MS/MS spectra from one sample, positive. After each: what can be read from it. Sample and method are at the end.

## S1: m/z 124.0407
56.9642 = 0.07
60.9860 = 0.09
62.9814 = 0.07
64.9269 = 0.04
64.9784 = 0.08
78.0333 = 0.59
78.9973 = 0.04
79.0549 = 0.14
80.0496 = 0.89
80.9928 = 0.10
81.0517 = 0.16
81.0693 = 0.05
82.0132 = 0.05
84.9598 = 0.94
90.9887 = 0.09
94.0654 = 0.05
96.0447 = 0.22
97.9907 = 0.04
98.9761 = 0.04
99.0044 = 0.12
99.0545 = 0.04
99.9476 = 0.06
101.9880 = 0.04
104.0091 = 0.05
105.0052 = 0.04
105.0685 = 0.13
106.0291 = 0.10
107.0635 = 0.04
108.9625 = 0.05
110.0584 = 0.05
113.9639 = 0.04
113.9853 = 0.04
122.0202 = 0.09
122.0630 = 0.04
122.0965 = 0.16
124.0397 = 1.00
Ion C6H6NO2+, likely [M+H]+ of C6H5NO2; structure open. Estimated probability 0.90. Retention 12.1 min.
Fragment ions: 78.0333 C5H4N+ | 80.0496 C5H6N+ | 96.0447 C5H6NO+ | 106.0291 C6H4NO+ | 124.0397 C6H6NO2+ precursor

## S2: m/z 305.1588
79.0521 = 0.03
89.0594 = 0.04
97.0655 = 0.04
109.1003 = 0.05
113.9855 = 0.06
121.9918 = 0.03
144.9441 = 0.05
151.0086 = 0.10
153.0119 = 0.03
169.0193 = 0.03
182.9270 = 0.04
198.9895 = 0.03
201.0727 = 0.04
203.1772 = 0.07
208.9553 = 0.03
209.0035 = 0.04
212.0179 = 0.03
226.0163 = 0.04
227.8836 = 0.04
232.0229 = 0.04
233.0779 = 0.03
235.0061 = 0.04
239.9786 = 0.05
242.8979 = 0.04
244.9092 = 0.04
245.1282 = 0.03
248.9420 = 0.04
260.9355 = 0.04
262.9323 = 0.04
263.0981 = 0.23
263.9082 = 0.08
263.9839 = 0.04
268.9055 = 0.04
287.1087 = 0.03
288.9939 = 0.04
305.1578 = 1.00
Low-mass fragments fit 97.0655 C6H9O+, 89.0594 C4H9O2+. Possible markers: 89.0594 (polyethylene glycol unit). Retention 11.0 min.

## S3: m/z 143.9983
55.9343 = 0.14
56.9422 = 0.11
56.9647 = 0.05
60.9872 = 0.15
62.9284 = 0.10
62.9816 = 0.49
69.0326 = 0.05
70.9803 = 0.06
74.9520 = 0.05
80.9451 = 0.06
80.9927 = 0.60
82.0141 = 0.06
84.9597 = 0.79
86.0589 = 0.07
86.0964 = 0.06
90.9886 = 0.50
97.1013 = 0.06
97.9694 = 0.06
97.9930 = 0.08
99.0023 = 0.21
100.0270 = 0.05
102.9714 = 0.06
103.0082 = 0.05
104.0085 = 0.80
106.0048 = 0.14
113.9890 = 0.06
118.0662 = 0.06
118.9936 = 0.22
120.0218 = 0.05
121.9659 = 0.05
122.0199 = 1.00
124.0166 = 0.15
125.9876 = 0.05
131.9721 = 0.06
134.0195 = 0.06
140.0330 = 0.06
No annotation. Retention 10.7 min.

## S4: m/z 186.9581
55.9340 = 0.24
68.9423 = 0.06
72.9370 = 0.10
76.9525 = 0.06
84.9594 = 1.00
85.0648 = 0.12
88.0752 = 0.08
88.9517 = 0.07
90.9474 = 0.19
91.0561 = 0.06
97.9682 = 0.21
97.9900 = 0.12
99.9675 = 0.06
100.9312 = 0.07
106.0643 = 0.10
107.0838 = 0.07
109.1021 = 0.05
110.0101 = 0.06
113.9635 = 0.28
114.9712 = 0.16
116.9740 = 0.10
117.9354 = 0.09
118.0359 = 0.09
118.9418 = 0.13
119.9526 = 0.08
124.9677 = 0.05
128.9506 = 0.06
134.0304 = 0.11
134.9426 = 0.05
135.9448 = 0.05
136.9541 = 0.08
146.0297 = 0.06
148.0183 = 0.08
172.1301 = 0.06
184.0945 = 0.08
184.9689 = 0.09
No annotation. Retention 11.4 min.

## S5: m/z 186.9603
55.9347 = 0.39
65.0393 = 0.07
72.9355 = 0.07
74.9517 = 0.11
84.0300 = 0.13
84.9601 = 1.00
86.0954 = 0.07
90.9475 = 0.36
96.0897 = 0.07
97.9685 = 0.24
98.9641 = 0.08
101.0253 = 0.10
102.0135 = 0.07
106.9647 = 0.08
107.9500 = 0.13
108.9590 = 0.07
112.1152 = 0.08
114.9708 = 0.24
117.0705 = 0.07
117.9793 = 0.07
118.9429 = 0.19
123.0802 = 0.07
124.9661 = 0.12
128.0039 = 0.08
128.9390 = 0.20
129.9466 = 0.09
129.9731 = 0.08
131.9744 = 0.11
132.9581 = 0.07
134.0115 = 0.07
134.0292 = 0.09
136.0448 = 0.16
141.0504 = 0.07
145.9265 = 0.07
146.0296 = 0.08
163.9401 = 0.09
No confident match or formula. Retention 10.8 min.

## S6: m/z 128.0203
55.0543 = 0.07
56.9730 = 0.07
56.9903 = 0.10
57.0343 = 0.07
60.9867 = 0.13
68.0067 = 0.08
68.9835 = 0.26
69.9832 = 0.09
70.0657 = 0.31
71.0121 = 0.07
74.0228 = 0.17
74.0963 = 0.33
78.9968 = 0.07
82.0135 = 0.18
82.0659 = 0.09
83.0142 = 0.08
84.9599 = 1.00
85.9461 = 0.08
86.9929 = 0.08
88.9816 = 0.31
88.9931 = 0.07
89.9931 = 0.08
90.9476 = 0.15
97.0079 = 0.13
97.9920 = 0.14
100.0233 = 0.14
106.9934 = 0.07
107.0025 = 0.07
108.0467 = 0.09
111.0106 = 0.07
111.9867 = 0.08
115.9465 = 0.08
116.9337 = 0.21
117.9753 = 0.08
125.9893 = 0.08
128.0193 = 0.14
Low-mass fragments fit 74.0228 C2H4NO2+, 71.0121 C3H3O2+. Retention 11.1 min.

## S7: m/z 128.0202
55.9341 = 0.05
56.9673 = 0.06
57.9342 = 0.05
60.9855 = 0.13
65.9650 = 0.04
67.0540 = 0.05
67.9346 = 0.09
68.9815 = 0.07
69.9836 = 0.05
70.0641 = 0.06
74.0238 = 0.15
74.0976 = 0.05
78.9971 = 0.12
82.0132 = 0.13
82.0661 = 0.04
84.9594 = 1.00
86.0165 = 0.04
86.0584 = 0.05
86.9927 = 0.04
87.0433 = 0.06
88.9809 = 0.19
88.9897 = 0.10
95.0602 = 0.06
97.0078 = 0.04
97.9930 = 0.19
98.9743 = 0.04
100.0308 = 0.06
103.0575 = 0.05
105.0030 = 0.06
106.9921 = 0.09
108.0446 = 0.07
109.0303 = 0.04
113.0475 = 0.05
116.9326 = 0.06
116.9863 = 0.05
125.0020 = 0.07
Low-mass fragments fit 74.0238 C2H4NO2+. Retention 11.5 min.

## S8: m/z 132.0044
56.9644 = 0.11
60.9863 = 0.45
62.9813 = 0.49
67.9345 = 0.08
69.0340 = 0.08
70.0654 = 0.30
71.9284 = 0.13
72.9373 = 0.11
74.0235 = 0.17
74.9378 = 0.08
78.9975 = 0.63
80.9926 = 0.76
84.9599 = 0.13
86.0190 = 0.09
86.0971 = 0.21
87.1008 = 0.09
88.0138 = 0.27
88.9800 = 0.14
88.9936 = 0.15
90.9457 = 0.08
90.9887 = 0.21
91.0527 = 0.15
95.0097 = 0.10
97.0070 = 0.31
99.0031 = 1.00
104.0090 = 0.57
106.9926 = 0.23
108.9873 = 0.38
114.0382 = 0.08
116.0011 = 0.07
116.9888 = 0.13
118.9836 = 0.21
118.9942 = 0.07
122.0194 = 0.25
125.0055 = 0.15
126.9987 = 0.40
Neutral losses: CO to 104.0090, CO2 to 88.0138. Retention 11.6 min.

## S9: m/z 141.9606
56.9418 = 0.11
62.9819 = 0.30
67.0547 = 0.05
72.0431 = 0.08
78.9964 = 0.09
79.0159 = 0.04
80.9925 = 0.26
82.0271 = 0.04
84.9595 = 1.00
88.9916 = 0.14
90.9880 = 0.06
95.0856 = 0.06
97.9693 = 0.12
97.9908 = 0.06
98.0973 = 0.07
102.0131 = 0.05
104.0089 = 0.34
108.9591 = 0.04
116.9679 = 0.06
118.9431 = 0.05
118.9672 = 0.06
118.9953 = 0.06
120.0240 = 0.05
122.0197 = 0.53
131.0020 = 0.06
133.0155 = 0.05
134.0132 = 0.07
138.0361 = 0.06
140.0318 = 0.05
No annotation. Retention 10.8 min.

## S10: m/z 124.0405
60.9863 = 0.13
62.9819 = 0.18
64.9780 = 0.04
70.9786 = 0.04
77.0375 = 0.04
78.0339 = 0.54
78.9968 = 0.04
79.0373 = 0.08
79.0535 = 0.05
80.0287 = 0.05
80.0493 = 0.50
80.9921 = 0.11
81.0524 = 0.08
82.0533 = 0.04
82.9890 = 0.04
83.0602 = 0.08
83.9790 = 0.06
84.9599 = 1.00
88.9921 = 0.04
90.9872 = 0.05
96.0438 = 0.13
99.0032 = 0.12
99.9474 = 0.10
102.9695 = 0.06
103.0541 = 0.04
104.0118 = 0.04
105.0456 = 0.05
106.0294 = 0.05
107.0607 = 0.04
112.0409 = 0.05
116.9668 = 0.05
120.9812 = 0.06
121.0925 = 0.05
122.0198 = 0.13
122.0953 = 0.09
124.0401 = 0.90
Ion C6H6NO2+, likely [M+H]+ of C6H5NO2; structure open. Retention 11.2 min.

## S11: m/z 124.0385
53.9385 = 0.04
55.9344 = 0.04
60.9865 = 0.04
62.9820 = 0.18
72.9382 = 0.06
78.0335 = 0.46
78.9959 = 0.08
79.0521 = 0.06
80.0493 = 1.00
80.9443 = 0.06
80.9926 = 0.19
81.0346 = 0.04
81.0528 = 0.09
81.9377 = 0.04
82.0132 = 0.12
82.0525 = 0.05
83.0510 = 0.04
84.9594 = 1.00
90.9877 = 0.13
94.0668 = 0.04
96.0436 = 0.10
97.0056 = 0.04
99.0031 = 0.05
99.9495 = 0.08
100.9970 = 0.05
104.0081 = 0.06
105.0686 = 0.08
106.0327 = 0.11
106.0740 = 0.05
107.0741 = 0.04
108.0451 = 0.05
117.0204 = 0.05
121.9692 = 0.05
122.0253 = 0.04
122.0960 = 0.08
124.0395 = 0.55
Ion C6H6NO2+, likely [M+H]+ of C6H5NO2; structure open. Retention 11.4 min.

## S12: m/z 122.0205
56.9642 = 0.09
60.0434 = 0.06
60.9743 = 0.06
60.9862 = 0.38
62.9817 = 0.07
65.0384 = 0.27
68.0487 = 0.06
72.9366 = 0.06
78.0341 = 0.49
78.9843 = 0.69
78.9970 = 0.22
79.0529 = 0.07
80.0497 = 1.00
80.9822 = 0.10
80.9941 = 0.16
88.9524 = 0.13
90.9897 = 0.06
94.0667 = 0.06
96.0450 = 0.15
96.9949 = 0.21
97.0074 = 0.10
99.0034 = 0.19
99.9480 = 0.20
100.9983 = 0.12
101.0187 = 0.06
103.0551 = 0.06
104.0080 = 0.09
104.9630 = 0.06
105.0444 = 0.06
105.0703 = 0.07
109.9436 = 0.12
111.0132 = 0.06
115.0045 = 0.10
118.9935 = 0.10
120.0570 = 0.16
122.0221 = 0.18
No annotation. Retention 11.8 min.

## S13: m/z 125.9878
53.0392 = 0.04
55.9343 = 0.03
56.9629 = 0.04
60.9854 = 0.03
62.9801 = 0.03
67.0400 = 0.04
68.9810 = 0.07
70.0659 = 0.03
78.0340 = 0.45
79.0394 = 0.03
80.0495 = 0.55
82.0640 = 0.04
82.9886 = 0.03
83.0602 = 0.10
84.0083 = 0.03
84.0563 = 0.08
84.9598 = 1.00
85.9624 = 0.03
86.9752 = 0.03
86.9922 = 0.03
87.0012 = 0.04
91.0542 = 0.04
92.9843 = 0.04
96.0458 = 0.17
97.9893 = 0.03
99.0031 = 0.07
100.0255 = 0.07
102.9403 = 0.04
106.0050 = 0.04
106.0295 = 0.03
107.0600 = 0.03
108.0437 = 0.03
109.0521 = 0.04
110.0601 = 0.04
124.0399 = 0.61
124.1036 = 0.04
No confident match or formula. Retention 12.0 min.

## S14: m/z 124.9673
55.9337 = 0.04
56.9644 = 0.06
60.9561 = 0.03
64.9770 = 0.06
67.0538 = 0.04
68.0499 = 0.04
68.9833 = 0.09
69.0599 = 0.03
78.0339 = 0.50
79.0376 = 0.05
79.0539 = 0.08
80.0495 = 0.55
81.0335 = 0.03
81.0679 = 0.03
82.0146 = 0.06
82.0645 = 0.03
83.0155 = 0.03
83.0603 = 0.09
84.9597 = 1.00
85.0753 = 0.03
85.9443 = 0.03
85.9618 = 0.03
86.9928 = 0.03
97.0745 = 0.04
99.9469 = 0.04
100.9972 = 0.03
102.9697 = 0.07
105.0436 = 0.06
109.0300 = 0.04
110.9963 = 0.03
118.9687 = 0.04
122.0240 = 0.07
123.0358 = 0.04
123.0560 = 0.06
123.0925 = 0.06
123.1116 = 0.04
Unassigned. Retention 10.6 min.

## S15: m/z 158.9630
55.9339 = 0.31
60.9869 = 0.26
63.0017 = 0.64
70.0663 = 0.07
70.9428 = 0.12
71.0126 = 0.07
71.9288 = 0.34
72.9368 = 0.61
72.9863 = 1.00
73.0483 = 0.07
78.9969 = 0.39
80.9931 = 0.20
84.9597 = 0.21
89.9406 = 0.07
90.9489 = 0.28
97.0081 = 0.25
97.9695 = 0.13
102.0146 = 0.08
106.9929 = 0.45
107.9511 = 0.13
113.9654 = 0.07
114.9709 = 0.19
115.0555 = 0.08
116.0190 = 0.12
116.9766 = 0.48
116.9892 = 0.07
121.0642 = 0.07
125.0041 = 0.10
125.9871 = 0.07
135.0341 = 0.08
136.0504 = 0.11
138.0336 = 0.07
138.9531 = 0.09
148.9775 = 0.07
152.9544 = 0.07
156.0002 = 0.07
Reads as inorganic or metal-containing ion. Estimated probability 0.80. Retention 10.7 min.

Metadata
MS platform: maXis
Run type: blank
Title: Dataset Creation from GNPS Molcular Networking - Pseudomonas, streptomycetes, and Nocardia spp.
